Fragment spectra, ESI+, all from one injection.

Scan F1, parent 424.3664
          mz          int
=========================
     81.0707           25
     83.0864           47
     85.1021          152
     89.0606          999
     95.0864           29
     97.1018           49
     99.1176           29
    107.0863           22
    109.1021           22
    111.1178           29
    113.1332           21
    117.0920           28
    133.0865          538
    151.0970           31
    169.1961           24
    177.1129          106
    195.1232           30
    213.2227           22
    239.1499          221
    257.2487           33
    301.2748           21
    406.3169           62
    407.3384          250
[M+NH4]+ of C22H46O6; a weak lead is Laureth-5, CCCCCCCCCCCCOCCOCCOCCOCCOCCO or something close to it. Likely class: Organooxygen compounds. Confidence 0.50. Eluted at 499 s.
Fragment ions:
  83.0864 C6H11+
  85.1021 C6H13+
  97.1018 C7H13+
  239.1499 C10H23O6+
  407.3384 C22H47O6+
Chance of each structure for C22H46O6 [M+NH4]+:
  0.50 Laureth-5, CCCCCCCCCCCCOCCOCCOCCOCCOCCO
  0.50 not listed

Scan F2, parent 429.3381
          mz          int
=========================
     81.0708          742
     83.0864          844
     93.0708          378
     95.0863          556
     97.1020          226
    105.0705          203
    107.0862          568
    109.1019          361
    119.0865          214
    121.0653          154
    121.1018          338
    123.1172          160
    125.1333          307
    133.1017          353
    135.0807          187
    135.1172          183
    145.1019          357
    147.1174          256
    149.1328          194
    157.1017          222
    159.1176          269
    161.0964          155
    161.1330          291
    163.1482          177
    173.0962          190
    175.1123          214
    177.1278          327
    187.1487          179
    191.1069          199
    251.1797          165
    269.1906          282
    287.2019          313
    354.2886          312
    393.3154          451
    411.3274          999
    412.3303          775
[M+H]+ of C28H44O3, probably Ergosterol peroxide, CC(C)C(C)C=CC(C)C1CCC2C1(C)CCC1C23C=CC2(CC(O)CCC12C)OO3. Confidence 0.77. Eluted at 509 s.
Fragment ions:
  81.0708 C6H9+
  83.0864 C6H11+
  93.0708 C7H9+
  95.0863 C7H11+
  97.1020 C7H13+ (*C=CC(C)C(C)C)
  105.0705 C8H9+
  107.0862 C8H11+
  109.1019 C8H13+
  119.0865 C9H11+
  121.0653 C8H9O+
  121.1018 C9H13+
  123.1172 C9H15+
  125.1333 C9H17+ (*C(C)C=CC(C)C(C)C)
  133.1017 C10H13+
  135.0807 C9H11O+
  135.1172 C10H15+
  145.1019 C11H13+
  147.1174 C11H15+
  149.1328 C11H17+
  157.1017 C12H13+
  159.1176 C12H15+
  161.0964 C11H13O+
  161.1330 C12H17+
  163.1482 C12H19+
  173.0962 C12H13O+
  175.1123 C12H15O+
  177.1278 C12H17O+
  187.1487 C14H19+
  191.1069 C12H15O2+
  269.1906 C19H25O+
  287.2019 C19H27O2+
  411.3274 C28H43O2+
Chance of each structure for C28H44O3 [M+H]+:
  0.77 Ergosterol peroxide, CC(C)C(C)C=CC(C)C1CCC2C1(C)CCC1C23C=CC2(CC(O)CCC12C)OO3
  0.05 3beta,5alpha-dihydroxyergosta-7,22-dien-6-one, CC(C)C(C)C=CC(C)C1CCC2C3=CC(=O)C4(O)CC(O)CCC4(C)C3CCC21C
  0.18 not listed

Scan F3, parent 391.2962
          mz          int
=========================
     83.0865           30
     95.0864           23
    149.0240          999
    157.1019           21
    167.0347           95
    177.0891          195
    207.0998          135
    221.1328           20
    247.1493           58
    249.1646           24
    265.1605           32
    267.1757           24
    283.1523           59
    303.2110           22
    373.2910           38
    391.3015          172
Candidate ion formulas, none certain: C23H39N2O3+ (score 0.20, explains 43%). Eluted at 513 s.

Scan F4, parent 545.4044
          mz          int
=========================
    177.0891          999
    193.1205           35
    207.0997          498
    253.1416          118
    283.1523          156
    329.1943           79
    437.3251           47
Candidate ion formulas, none certain: C28H58NaO8+ (score 0.51, explains 93%). If right, neutral C28H58O8, [M+Na]+. Eluted at 501 s.

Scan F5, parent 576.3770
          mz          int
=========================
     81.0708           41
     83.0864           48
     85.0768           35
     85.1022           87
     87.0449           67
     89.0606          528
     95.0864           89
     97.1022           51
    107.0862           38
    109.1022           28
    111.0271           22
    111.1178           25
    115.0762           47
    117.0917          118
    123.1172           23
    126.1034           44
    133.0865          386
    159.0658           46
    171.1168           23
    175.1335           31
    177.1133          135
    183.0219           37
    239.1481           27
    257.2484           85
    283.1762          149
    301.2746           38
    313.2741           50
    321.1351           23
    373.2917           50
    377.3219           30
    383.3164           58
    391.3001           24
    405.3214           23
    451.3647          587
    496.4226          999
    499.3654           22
By mass alone: 133.0865 C6H13O3+, 117.0917 C6H13O2+, 97.1022 C7H13+, 95.0864 C7H11+, 89.0606 C4H9O2+, 87.0449 C4H7O2+, 85.1022 C6H13+. Eluted at 512 s.

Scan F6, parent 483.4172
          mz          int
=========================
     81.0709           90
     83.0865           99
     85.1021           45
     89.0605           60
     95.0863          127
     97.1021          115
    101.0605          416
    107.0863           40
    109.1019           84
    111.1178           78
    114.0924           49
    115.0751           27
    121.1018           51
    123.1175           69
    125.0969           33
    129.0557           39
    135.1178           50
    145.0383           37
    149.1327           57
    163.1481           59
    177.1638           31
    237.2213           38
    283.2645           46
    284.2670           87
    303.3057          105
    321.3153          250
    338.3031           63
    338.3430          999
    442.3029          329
Best ion formula, uncertain: C28H55N2O4+. Confidence 0.80. Eluted at 516 s.
Fragment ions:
  81.0709 C6H9+
  83.0865 C6H11+
  85.1021 C6H13+
  95.0863 C7H11+
  97.1021 C7H13+
  101.0605 C5H9O2+
  107.0863 C8H11+
  109.1019 C8H13+
  111.1178 C8H15+
  114.0924 C6H12NO+
  121.1018 C9H13+
  123.1175 C9H15+
  135.1178 C10H15+
  149.1327 C11H17+
  163.1481 C12H19+
  283.2645 C18H35O2+
  303.3057 C22H39+
  338.3430 C22H44NO+

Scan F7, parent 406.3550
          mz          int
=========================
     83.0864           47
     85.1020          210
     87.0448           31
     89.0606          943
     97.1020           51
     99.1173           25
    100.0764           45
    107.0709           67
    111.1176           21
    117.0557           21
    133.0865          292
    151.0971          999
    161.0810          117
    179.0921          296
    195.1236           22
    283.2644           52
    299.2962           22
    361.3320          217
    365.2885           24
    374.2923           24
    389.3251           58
Likely formula C22H44O5 ([M+NH4]+, ion C22H48NO5+). Confidence 0.75. Eluted at 499 s.
Fragment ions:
  83.0864 C6H11+
  85.1020 C6H13+
  97.1020 C7H13+
  107.0709 C4H11O3+
  151.0971 C6H15O4+
  161.0810 C7H13O4+
  179.0921 C7H15O5+
  361.3320 C21H45O4+
Chance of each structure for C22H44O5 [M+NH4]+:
  0.14 CCCCCCCCCCCCCCCOCCOCCOCCOC=O (in silico)
  0.86 not listed

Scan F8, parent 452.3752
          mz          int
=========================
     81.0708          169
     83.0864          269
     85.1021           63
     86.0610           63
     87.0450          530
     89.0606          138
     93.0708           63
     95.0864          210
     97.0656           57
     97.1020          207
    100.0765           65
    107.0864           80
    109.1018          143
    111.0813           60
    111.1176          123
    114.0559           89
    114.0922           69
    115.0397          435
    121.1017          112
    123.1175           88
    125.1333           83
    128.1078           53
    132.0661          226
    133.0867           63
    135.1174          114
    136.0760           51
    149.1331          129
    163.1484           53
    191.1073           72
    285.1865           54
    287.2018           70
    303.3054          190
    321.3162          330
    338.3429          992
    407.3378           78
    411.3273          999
Ion formula C27H50NO4+; adduct and structure open. Confidence 1.00. Eluted at 502 s.
Fragment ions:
  81.0708 C6H9+
  83.0864 C6H11+
  85.1021 C6H13+
  86.0610 C4H8NO+
  87.0450 C4H7O2+
  93.0708 C7H9+
  95.0864 C7H11+
  97.0656 C6H9O+
  97.1020 C7H13+
  100.0765 C5H10NO+
  107.0864 C8H11+
  109.1018 C8H13+
  111.0813 C7H11O+
  111.1176 C8H15+
  114.0559 C5H8NO2+
  114.0922 C6H12NO+
  115.0397 C5H7O3+
  121.1017 C9H13+
  123.1175 C9H15+
  125.1333 C9H17+
  128.1078 C7H14NO+
  132.0661 C5H10NO3+
  135.1174 C10H15+
  136.0760 C8H10NO+
  149.1331 C11H17+
  163.1484 C12H19+
  191.1073 C12H15O2+
  303.3054 C22H39+
  321.3162 C22H41O+
  338.3429 C22H44NO+

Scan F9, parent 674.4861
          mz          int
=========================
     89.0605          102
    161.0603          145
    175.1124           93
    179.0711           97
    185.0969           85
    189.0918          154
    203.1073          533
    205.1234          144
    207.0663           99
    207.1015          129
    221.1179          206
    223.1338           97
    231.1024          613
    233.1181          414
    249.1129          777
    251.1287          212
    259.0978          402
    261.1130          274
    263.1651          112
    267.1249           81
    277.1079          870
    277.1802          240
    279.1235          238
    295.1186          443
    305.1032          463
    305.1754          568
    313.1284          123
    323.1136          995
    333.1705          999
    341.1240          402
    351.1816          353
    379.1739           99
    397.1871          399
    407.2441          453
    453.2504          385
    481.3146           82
By mass alone: 89.0605 C4H9O2+. Eluted at 504 s.

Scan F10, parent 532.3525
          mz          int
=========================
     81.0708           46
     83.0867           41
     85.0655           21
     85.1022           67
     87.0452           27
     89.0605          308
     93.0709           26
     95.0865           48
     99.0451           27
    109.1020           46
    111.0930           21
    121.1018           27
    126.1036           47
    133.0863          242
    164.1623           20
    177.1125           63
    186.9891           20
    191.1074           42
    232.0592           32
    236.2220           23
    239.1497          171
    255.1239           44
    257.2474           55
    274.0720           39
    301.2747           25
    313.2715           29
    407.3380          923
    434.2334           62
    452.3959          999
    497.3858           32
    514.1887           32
Best ion formula, uncertain: C24H54NO9S+. This spectrum alone may not be enough to confirm it. Confidence 0.59. Eluted at 507 s.
Fragment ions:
  81.0708 C6H9+
  83.0867 C6H11+
  85.1022 C6H13+
  89.0605 C4H9O2+
  95.0865 C7H11+
  109.1020 C8H13+
  133.0863 C6H13O3+
  177.1125 C8H17O4+
  191.1074 C12H15O2+
  239.1497 C10H23O6+
  255.1239 C13H19O5+
  407.3380 C22H47O6+
Chance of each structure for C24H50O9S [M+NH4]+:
  0.30 CCCCCCCCCCCCCCOCCOCCOCCOCCOCCOS(=O)(=O)O
  0.70 not listed

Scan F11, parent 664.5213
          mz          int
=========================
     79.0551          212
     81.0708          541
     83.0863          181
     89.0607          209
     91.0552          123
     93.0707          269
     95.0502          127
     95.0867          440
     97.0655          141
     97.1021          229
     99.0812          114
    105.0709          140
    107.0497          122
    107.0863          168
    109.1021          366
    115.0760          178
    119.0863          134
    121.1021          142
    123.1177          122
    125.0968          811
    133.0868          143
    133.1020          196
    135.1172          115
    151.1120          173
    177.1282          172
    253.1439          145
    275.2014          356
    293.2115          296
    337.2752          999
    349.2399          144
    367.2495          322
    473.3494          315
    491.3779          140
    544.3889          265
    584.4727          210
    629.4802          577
Best ion formula, uncertain: C39H70NO7+. Confidence 0.51. Eluted at 523 s.
Fragment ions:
  79.0551 C6H7+
  81.0708 C6H9+
  83.0863 C6H11+
  91.0552 C7H7+
  93.0707 C7H9+
  95.0502 C6H7O+
  95.0867 C7H11+
  97.0655 C6H9O+
  97.1021 C7H13+
  99.0812 C6H11O+
  105.0709 C8H9+
  107.0497 C7H7O+
  107.0863 C8H11+
  109.1021 C8H13+
  115.0760 C6H11O2+
  119.0863 C9H11+
  121.1021 C9H13+
  123.1177 C9H15+
  125.0968 C8H13O+
  133.1020 C10H13+
  135.1172 C10H15+
  151.1120 C10H15O+
  177.1282 C12H17O+
  253.1439 C14H21O4+
  275.2014 C18H27O2+
  337.2752 C21H37O3+
  349.2399 C21H33O4+
  367.2495 C21H35O5+
  473.3494 C26H49O7+
  584.4727 C37H62NO4+
  629.4802 C39H65O6+

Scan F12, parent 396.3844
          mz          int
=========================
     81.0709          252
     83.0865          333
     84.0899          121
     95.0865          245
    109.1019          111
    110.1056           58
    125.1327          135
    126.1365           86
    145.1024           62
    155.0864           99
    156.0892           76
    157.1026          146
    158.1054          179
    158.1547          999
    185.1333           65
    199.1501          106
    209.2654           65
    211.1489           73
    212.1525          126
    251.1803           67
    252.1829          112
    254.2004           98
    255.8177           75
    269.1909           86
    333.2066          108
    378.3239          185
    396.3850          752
Best ion formula, uncertain: C25H50NO2+. Confidence 0.58. Eluted at 501 s.
Fragment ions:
  81.0709 C6H9+
  83.0865 C6H11+
  95.0865 C7H11+
  109.1019 C8H13+
  125.1327 C9H17+
  145.1024 C11H13+
  158.1547 C9H20NO+
  396.3850 C25H50NO2+ (precursor)

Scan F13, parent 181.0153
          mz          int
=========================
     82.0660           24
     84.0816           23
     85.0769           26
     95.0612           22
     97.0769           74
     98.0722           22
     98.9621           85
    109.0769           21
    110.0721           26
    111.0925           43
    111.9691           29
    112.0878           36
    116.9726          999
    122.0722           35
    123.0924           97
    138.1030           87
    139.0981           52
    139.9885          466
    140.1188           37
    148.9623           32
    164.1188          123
Likely nickel adduct ion: NiC6H9N3+. Confidence 0.55. Eluted at 523 s.

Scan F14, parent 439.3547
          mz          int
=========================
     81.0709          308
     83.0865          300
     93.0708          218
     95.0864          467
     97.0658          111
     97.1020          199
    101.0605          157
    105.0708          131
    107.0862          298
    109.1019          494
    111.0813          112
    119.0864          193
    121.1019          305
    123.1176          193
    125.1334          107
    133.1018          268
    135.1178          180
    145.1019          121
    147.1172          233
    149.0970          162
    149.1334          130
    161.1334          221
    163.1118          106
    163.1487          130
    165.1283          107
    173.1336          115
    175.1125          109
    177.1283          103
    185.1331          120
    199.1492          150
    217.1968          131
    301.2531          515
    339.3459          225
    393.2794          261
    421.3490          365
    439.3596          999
By mass alone: 173.1336 C13H17+, 165.1283 C11H17O+, 163.1487 C12H19+, 161.1334 C12H17+, 149.1334 C11H17+, 149.0970 C10H13O+, 147.1172 C11H15+, 145.1019 C11H13+, 135.1178 C10H15+, 133.1018 C10H13+, 125.1334 C9H17+, 123.1176 C9H15+, 121.1019 C9H13+, 119.0864 C9H11+, 111.0813 C7H11O+, 109.1019 C8H13+, 107.0862 C8H11+, 105.0708 C8H9+, 101.0605 C5H9O2+, 97.1020 C7H13+, 97.0658 C6H9O+, 95.0864 C7H11+, 93.0708 C7H9+, 83.0865 C6H11+, 81.0709 C6H9+. Candidate ion formulas, none certain: C25H47N2O4+ (score 0.45, explains 78%). Eluted at 508 s.

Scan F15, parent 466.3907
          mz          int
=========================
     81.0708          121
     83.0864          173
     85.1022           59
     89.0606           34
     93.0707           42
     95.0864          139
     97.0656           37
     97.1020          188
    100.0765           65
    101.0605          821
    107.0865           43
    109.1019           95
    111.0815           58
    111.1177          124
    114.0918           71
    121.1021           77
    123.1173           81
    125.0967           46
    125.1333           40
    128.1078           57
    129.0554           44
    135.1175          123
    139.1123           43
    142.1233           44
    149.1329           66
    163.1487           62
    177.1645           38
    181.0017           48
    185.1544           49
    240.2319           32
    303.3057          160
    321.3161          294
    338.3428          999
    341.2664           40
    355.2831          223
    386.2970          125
Best ion formula, uncertain: C28H52NO4+. Confidence 0.79. Eluted at 522 s.
Fragment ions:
  81.0708 C6H9+
  83.0864 C6H11+
  85.1022 C6H13+
  93.0707 C7H9+
  95.0864 C7H11+
  97.1020 C7H13+
  100.0765 C5H10NO+
  101.0605 C5H9O2+
  107.0865 C8H11+
  109.1019 C8H13+
  111.0815 C7H11O+
  111.1177 C8H15+
  114.0918 C6H12NO+
  121.1021 C9H13+
  123.1173 C9H15+
  125.0967 C8H13O+
  125.1333 C9H17+
  128.1078 C7H14NO+
  129.0554 C6H9O3+
  135.1175 C10H15+
  139.1123 C9H15O+
  142.1233 C8H16NO+
  149.1329 C11H17+
  163.1487 C12H19+
  185.1544 C11H21O2+
  303.3057 C22H39+
  321.3161 C22H41O+
  338.3428 C22H44NO+

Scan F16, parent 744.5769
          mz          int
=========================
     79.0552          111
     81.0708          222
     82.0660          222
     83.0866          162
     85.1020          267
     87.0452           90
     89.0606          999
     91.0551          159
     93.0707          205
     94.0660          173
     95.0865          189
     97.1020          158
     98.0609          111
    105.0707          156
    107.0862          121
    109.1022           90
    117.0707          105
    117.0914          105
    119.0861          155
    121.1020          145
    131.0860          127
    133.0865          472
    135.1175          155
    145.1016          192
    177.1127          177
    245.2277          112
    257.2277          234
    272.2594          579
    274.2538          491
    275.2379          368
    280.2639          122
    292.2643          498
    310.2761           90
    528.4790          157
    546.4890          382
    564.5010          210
By mass alone: 145.1016 C11H13+, 135.1175 C10H15+, 133.0865 C6H13O3+, 131.0860 C10H11+, 121.1020 C9H13+, 119.0861 C9H11+, 117.0914 C6H13O2+, 117.0707 C9H9+, 109.1022 C8H13+, 107.0862 C8H11+, 105.0707 C8H9+, 98.0609 C5H8NO+, 97.1020 C7H13+, 95.0865 C7H11+, 94.0660 C6H8N+, 93.0707 C7H9+, 91.0551 C7H7+, 89.0606 C4H9O2+, 85.1020 C6H13+, 83.0866 C6H11+, 82.0660 C5H8N+, 81.0708 C6H9+, 79.0552 C6H7+. Eluted at 499 s.

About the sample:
Organism: Epicoccum nigrum
Instrument: Q Exactive
Preparation in this study: Crude extracts of 1 L cultures grown for 1 week; analysed on a Q Exactive mass spectrometer.
Run details: material: crude extract of culture; setting: dark; time: 1 week; strain: cf0051
Dataset: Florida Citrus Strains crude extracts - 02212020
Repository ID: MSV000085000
